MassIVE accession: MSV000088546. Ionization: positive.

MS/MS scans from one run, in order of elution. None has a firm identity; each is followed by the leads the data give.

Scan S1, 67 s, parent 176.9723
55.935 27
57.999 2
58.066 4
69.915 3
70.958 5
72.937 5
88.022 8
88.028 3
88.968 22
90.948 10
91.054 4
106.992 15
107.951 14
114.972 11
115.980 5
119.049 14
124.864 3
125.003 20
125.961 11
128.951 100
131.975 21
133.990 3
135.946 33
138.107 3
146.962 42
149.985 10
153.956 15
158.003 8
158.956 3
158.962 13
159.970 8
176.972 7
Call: Reads as inorganic or metal-containing ion.

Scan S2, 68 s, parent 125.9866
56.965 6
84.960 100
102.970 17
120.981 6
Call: Reads as calcium adduct ion (CaC3H4NO2+).

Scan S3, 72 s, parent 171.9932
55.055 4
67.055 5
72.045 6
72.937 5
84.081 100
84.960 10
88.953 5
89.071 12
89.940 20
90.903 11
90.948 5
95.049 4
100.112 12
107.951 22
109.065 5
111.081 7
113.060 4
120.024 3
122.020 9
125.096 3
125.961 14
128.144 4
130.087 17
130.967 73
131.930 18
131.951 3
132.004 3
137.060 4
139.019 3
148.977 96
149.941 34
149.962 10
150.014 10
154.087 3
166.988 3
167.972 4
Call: Reads as iron adduct ion (FeC4H8N2O2+). A better scan would help confirm this.

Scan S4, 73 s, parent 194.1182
51.941 3
57.895 3
58.066 12 C3H8N+
59.918 3
64.958 3
65.073 3
68.015 3
70.957 3
83.930 5
89.060 18
102.948 5
121.029 52 C7H5O2+ (C4H11N lost)
125.965 7
126.972 12
128.877 4
131.951 9
133.086 3
135.044 45 C8H7O2+ (C3H9N lost)
139.903 3
141.971 5
142.979 12
149.060 6 C9H9O2+ (C2H7N lost)
149.962 9
170.973 21
172.978 11
176.972 4
194.118 100 precursor
Call: C11H16NO2+; most likely C11H15NO2 as [M+H]+. No structure assigned. A better scan would help confirm this.

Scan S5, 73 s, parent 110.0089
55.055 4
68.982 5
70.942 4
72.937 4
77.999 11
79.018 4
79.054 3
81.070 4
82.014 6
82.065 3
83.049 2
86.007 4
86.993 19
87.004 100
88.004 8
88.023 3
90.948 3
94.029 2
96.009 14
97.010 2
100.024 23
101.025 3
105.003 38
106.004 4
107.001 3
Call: Reads as magnesium adduct ion (MgC3H4NO2+).

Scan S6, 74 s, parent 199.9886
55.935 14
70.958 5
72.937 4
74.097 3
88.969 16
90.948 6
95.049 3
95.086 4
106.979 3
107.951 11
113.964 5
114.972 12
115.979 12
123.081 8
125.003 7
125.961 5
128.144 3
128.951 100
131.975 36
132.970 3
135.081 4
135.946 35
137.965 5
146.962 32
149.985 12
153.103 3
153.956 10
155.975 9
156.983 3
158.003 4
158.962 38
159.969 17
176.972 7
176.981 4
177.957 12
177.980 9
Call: Reads as inorganic or metal-containing ion.

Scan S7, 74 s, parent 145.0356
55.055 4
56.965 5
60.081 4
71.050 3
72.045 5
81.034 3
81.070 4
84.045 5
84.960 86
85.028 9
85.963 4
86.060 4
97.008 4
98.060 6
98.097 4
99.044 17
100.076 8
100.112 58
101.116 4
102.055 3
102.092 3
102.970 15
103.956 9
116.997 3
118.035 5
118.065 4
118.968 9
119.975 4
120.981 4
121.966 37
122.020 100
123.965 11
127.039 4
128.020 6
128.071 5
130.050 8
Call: Fragments with one fitting formula: 99.044 C5H7O2+, 85.028 C4H5O2+, 84.045 C4H6NO+.

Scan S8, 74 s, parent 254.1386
56.050 13 C3H6N+
56.998 5 C2HO2+
72.081 12 C4H10N+
74.060 6 C3H8NO+
90.977 7
105.017 5
105.070 8 C8H9+
122.871 6
176.934 10
177.055 25 C10H9O3+ (C3H11NO lost)
212.092 14 C10H14NO4+ (C3H6 lost)
213.923 13
250.935 6
254.139 100 precursor
Call: C13H20NO4+; most likely C13H19NO4 as [M+H]+. No structure assigned.
Ranked candidates for C13H19NO4 [M+H]+: CC(C)NCC(O)COc1cccc(C(=O)O)c1 (in silico) 13% | something else 87%

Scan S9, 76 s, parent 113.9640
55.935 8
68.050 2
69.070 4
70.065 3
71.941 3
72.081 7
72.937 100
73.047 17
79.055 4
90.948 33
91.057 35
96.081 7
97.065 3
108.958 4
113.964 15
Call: Reads as iron adduct ion (FeC2H4NO+).

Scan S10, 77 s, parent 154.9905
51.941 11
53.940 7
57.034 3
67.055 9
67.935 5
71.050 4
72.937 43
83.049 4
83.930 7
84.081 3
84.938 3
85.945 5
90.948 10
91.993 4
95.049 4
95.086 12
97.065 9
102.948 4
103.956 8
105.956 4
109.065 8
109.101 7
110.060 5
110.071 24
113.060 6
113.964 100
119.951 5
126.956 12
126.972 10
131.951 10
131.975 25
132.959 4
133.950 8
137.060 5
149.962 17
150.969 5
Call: Reads as inorganic or metal-containing ion.

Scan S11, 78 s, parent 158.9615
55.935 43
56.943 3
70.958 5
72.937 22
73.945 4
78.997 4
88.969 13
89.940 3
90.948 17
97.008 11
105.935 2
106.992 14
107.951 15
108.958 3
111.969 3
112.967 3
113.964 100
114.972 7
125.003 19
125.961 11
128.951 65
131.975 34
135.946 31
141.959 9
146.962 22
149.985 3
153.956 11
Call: Reads as inorganic or metal-containing ion.

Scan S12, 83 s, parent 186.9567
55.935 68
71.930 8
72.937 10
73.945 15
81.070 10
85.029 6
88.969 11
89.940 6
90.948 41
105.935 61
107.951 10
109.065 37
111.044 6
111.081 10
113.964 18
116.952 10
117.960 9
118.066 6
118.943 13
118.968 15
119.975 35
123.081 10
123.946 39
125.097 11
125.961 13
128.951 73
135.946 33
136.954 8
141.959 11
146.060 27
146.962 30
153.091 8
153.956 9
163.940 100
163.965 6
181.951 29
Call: Reads as inorganic or metal-containing ion.

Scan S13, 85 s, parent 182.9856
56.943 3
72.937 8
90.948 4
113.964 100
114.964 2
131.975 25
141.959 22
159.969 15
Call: Reads as inorganic or metal-containing ion.

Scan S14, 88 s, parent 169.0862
57.034 3
70.066 3
79.054 8 C6H7+ (C3H6O3 lost)
81.070 41 C6H9+ (C3H4O3 lost)
84.960 5
88.953 4
89.060 3
93.070 5 C7H9+ (C2H4O3 lost)
95.085 4 C7H11+ (C2H2O3 lost)
98.060 3
107.086 6 C8H11+ (CH2O3 lost)
107.960 3
109.065 100 C7H9O+ (C2H4O2 lost)
109.101 3
110.068 7
111.044 25 C6H7O2+ (C3H6O lost)
111.081 3
113.060 4
118.035 8
119.030 3
123.081 34 C8H11O+ (CH2O2 lost)
123.966 3
124.076 4
124.084 6
126.056 4
126.972 4
128.020 18
128.071 5
128.971 5
130.008 5
146.030 23
146.982 5
147.945 5
151.087 5
151.097 4
169.086 6 precursor
Call: C9H13O3+; most likely C9H12O3 as [M+H]+. No structure assigned.
Ranked candidates for C9H12O3 [M+H]+: 3-methyl-2-(3-oxobutyl)-2H-furan-5-one, CC(=O)CCC1OC(=O)C=C1C 13% | 3,5-dimethyl-5-(2-oxopropyl)furan-2-one, CC(=O)CC1(C)C=C(C)C(=O)O1 5% | CC(=O)CCC1=C(C)COC1=O (in silico) 4% | something else 78%

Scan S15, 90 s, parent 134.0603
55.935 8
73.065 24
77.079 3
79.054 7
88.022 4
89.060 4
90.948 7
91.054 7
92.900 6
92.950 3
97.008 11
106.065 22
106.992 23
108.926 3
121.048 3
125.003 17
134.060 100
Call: Best ion formula, uncertain: C8H8NO+.

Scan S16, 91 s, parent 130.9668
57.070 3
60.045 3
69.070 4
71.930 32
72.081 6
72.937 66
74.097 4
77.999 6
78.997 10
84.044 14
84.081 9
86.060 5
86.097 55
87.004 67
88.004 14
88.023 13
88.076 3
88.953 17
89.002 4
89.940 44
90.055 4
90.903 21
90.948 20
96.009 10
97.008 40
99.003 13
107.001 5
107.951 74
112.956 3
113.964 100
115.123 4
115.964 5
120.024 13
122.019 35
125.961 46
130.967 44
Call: Reads as iron adduct ion (FeC2H5NO2+).
